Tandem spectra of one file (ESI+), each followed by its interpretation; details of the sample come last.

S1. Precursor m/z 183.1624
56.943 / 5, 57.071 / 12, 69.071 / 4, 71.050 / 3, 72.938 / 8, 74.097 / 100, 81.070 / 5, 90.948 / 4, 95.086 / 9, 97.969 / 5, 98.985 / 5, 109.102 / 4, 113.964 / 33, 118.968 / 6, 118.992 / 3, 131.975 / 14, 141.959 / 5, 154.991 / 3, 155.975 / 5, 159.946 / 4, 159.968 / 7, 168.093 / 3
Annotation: Small ions: 74.097 C4H12N+. Retention 8.4 min.

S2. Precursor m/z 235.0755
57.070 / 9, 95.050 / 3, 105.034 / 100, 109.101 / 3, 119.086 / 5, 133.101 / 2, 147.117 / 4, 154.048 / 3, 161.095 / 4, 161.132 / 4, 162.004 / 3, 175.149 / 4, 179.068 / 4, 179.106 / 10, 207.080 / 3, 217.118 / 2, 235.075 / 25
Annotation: Ion formula probably C16H11O2+. This scan alone may not settle the call. Estimated probability 0.78. Retention 8.4 min.
Annotated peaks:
  105.034 C7H5O+ loss of C9H6O
  235.075 C16H11O2+ (precursor)

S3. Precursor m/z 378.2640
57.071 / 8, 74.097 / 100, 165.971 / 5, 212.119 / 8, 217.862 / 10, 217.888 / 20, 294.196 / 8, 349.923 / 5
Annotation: Ion formula probably C22H36NO4+. This scan alone may not settle the call. Estimated probability 0.77. Retention 8.5 min.
Annotated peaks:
  57.071 C4H9+
  74.097 C4H12N+
Candidates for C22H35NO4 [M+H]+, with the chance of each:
  15% p-nitrophenyl palmitate, CCCCCCCCCCCCCCCC(=O)Oc1ccc([N+](=O)[O-])cc1
  3% 4-[11-(butylamino)-11-oxoundecoxy]benzoic acid, CCCCNC(=O)CCCCCCCCCCOc1ccc(C(=O)O)cc1
  82% none of these

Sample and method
Source given for the study: environmental samples
Mass spectrometer: Q Exactive HF
Preparation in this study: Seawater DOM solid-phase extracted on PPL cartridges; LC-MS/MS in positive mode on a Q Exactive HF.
Run details: method: LC-MS/MS positive mode, Q Exactive HF; material: seawater dissolved organic matter; setting: incubation experiment E2; extract: PPL solid-phase extraction
Study: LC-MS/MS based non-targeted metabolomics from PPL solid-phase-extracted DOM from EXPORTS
